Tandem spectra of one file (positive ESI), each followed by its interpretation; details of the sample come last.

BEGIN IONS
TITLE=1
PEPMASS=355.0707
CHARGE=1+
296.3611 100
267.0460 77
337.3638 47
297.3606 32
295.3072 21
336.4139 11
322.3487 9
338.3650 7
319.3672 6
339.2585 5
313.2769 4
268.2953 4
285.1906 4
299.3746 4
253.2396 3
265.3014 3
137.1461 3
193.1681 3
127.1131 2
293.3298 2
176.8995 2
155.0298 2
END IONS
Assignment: Likely siloxane background ion. This scan alone may not settle the call. RT = 2536 s

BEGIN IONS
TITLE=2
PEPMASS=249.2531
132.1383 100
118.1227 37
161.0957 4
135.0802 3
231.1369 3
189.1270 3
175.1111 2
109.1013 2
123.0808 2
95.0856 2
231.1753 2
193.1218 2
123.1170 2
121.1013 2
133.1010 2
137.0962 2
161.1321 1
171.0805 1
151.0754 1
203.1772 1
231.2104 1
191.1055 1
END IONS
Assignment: Low-mass fragments fit 132.1383 C7H18NO+, 118.1227 C6H16NO+. RT = 2552 s

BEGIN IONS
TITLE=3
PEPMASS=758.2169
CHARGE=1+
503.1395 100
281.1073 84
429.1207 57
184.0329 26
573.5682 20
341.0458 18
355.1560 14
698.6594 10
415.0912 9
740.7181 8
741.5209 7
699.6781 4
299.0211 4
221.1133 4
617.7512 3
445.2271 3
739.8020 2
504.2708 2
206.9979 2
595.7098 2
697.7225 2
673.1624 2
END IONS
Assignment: Likely siloxane background ion. This scan alone may not settle the call. RT = 2566 s

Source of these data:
Organism or sample type: Homo sapiens
Mass spectrometer: LTQ Orbitrap Velos
Preparation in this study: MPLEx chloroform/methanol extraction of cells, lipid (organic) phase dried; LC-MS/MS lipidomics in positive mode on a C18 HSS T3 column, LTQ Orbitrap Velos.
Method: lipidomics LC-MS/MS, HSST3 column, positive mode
Treatment: mock infection (control)
Material: primary lung fibroblasts
Time: 12 h
Project: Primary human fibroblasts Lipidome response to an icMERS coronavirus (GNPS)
